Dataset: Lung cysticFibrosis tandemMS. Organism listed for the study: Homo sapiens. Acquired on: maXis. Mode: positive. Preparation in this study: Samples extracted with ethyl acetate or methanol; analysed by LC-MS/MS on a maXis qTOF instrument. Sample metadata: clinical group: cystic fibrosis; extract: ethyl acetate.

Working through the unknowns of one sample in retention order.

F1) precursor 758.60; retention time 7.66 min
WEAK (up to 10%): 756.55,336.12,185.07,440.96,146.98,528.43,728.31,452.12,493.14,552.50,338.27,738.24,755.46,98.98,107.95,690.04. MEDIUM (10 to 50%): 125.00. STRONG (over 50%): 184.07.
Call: Best ion formula, uncertain: C43H85NO7P+.

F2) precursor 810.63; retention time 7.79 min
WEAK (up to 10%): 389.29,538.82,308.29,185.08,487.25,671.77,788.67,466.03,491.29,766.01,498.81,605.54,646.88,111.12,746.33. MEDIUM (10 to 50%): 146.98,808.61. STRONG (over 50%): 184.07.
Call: Best ion formula, uncertain: C47H89NO7P+.

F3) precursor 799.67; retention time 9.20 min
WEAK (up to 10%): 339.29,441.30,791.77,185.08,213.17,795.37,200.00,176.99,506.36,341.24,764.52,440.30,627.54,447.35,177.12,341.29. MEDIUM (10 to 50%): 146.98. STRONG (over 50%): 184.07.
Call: Best ion formula, uncertain: C46H92N2O6P+.

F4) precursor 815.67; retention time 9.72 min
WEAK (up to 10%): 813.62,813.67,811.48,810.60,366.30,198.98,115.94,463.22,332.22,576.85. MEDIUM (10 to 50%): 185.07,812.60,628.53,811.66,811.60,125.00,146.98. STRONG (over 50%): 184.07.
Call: A weak lead: LPC 38:3, C46H88NO7P, [M+NH4]+.

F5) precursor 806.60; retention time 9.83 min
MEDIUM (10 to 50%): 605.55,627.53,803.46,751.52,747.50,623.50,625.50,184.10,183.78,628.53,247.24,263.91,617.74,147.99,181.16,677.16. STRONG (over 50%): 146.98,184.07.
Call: Best ion formula, uncertain: C47H85NO7P+.

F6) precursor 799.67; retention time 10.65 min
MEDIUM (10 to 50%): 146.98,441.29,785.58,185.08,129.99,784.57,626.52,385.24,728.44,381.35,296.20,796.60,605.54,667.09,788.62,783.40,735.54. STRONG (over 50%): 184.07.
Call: A weak lead: SM 41:2;O2, C46H91N2O6P, [M+H]+.

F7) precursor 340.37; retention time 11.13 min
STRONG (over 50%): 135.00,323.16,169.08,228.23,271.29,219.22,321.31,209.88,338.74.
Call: Best ion formula, uncertain: C21H46N3+.

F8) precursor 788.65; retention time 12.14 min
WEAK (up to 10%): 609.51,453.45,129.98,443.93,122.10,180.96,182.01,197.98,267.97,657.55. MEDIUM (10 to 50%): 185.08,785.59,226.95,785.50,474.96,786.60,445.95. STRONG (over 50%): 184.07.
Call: Likely the lipid PC O-37:1 (C45H90NO7P, [M+H]+).

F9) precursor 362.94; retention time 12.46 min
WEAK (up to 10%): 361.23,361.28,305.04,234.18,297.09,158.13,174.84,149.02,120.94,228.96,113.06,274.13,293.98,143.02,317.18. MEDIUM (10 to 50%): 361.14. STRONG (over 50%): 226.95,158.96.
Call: Reads as inorganic or metal-containing ion.
